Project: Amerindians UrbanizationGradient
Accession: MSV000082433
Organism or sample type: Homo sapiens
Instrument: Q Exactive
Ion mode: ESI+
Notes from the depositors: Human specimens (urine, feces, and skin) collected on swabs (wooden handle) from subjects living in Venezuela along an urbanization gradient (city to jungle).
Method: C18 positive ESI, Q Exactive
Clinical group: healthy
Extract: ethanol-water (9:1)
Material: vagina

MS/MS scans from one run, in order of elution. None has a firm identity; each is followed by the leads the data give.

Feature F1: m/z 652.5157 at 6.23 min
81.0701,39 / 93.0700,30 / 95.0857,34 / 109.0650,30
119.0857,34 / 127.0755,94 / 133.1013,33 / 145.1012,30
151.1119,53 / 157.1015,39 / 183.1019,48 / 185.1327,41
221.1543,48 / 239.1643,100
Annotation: Fragments with one fitting formula: 157.1015 C12H13+, 145.1012 C11H13+, 119.0857 C9H11+, 95.0857 C7H11+, 93.0700 C7H9+, 81.0701 C6H9+. Formula candidates: C38H70NO7+ 0.57. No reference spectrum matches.

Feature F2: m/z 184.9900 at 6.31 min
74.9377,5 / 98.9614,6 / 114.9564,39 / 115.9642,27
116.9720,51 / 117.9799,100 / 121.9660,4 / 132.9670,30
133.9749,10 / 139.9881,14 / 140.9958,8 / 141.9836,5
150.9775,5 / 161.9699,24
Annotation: Likely inorganic or metal-containing ion.

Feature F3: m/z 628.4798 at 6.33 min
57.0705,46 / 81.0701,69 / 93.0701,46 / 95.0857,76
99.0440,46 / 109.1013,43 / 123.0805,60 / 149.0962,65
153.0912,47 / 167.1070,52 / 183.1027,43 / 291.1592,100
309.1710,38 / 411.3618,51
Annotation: Ion formula probably C35H66NO8+.

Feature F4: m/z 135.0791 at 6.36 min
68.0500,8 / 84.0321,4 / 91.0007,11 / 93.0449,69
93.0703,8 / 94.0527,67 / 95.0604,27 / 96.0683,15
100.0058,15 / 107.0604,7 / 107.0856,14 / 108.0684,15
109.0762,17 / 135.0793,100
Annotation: Losses from the precursor: HCN to 108.0684. Fragments with one fitting formula: 107.0856 C8H11+, 107.0604 C6H7N2+, 95.0604 C5H7N2+, 93.0703 C7H9+, 93.0449 C5H5N2+, 68.0500 C4H6N+. No formula scored well. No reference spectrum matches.

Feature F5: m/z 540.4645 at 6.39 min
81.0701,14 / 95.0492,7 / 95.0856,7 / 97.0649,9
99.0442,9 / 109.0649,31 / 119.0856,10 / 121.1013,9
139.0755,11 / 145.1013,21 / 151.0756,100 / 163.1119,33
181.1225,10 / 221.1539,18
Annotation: Fragments with one fitting formula: 145.1013 C11H13+, 119.0856 C9H11+, 95.0856 C7H11+, 81.0701 C6H9+. Formula candidates: C32H62NO5+ 0.48. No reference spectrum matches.

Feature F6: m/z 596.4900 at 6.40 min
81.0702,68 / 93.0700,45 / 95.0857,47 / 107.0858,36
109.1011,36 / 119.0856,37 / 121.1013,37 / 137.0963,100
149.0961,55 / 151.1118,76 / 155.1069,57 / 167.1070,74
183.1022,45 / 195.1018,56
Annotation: Ion formula probably C35H66NO6+. This scan alone may not settle the call.

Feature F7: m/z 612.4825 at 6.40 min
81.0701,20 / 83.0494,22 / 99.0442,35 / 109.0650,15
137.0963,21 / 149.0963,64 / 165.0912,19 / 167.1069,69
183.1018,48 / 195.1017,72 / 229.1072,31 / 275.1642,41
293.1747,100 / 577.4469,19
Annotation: Losses from the precursor: H2O + NH3 to 577.4469. Ion formula probably C35H66NO7+.

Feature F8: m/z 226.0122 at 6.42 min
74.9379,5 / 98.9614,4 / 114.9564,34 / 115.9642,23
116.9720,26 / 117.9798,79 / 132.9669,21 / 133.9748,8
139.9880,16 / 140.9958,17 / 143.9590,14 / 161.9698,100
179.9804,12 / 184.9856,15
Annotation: Likely inorganic or metal-containing ion.

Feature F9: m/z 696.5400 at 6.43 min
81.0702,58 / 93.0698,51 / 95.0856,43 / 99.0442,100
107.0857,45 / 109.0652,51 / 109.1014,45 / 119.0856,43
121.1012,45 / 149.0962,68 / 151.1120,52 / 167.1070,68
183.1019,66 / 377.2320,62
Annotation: Ion formula probably C40H74NO8+. This scan alone may not settle the call.

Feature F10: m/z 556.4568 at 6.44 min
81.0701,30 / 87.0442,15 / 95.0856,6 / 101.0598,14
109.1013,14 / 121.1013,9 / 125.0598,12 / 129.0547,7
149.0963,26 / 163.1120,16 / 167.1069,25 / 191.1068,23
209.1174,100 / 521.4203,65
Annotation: Losses from the precursor: H2O + NH3 to 521.4203. C32H62NO6+; most likely C32H58O6 as [M+NH4]+. No structure assigned.

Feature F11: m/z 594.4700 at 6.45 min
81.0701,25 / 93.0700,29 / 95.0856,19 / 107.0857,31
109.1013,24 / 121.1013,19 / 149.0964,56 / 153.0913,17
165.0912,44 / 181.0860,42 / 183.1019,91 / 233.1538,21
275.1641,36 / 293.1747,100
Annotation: C35H64NO6+; most likely C35H60O6 as [M+NH4]+. No structure assigned. This scan alone may not settle the call.

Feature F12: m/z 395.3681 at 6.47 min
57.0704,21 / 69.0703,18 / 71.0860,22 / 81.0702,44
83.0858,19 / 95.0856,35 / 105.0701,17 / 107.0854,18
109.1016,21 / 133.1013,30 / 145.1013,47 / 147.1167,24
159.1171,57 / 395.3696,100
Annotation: C29H47+; most likely C29H50O2 as [M+H-2H2O]+. No structure assigned. Class: Steroids and steroid derivatives.

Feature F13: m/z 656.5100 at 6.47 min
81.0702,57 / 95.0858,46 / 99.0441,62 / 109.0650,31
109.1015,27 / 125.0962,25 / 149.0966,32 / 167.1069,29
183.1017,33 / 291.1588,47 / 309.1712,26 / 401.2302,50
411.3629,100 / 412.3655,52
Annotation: Ion formula C37H70NO8+; adduct and structure open. This scan alone may not settle the call.

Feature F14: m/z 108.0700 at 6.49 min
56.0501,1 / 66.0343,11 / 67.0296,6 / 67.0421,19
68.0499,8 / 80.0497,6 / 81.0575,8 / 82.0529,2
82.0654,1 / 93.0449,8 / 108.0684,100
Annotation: Fragments with one fitting formula: 93.0449 C5H5N2+, 80.0497 C5H6N+, 68.0499 C4H6N+, 67.0296 C3H3N2+, 66.0343 C4H4N+. No formula scored well. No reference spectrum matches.

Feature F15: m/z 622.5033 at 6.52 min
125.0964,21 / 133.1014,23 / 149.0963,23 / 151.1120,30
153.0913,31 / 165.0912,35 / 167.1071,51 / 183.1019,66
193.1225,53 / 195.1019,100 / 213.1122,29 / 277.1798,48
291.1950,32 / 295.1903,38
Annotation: Ion formula probably C37H68NO6+. This ion alone may not settle the call.

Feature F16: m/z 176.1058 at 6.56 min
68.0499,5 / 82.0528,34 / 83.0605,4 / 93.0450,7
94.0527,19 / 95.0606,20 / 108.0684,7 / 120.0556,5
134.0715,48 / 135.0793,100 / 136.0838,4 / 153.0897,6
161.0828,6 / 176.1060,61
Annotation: Fragments with one fitting formula: 68.0499 C4H6N+. No formula scored well. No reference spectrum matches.

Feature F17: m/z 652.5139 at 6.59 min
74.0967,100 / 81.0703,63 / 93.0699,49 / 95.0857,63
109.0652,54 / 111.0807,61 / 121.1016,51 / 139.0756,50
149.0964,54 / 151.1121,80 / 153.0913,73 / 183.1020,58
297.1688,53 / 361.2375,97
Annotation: Ion formula probably C38H70NO7+. This scan alone may not settle the call.

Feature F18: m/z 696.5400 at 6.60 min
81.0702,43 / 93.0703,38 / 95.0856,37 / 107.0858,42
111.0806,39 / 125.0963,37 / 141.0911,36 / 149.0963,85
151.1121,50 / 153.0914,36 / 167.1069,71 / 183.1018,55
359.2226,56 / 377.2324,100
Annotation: Fragments with one fitting formula: 107.0858 C8H11+, 95.0856 C7H11+, 93.0703 C7H9+, 81.0702 C6H9+. Formula candidates: C40H74NO8+ 0.58. If right, neutral C40H73NO8, [M+H]+. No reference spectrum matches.

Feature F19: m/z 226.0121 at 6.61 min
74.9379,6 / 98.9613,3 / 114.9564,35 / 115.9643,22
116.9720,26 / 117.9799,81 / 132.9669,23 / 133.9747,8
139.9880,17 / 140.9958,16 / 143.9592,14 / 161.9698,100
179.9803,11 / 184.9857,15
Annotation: Likely inorganic or metal-containing ion.

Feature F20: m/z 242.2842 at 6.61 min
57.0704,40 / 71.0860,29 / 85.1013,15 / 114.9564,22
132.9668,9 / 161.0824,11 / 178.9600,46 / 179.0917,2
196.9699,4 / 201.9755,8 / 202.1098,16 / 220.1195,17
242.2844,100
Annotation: Ion formula C16H36N+; adduct and structure open.

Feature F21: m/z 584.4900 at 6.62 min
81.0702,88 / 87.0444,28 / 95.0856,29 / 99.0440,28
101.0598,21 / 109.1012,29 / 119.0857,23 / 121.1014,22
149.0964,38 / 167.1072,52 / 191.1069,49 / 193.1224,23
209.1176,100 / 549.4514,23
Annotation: Losses from the precursor: H2O + NH3 to 549.4514. Ion formula probably C34H66NO6+. This ion alone may not settle the call.

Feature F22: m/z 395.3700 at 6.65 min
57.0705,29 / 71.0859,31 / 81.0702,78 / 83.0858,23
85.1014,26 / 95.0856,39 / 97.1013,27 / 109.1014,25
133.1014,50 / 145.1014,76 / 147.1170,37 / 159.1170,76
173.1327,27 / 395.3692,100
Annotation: C29H47+; most likely C29H50O2 as [M+H-2H2O]+. No structure assigned.

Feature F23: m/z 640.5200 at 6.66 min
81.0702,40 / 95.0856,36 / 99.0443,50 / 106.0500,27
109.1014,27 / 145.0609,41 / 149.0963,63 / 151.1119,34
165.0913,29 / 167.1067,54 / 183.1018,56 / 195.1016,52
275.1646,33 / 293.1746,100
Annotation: Ion formula probably C37H70NO7+. This scan alone may not settle the call.

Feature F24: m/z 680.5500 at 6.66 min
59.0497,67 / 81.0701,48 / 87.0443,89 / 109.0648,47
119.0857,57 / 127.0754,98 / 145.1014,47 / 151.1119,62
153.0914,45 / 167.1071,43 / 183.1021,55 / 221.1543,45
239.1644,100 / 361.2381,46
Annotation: Ion formula probably C40H74NO7+. This ion alone may not settle the call.

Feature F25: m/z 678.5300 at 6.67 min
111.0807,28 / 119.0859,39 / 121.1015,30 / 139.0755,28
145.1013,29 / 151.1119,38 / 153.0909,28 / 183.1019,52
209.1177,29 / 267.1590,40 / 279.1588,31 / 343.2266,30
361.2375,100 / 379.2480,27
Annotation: C40H72NO7+; most likely C40H68O7 as [M+NH4]+. No structure assigned.

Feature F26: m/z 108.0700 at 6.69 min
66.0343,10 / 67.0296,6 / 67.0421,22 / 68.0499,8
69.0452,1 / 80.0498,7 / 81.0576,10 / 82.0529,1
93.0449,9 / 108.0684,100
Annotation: Fragments with one fitting formula: 93.0449 C5H5N2+, 80.0498 C5H6N+, 68.0499 C4H6N+, 67.0296 C3H3N2+, 66.0343 C4H4N+. No formula scored well. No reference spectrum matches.

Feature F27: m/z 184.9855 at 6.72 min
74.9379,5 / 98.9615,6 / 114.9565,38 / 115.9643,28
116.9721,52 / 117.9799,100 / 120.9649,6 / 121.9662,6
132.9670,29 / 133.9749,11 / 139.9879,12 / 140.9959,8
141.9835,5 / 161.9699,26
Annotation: Likely inorganic or metal-containing ion.

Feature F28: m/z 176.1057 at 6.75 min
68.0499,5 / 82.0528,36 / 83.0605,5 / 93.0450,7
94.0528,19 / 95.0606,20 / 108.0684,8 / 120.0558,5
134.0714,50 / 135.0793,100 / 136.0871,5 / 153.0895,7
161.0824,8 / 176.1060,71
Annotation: Fragments with one fitting formula: 68.0499 C4H6N+. No formula scored well. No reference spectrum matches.

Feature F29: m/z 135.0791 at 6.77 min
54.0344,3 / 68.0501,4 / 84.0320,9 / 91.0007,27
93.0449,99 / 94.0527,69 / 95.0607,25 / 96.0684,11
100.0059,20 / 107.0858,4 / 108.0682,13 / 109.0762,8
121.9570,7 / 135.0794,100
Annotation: Losses from the precursor: HCN to 108.0682. Fragments with one fitting formula: 95.0607 C5H7N2+, 93.0449 C5H5N2+. No formula scored well. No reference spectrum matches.
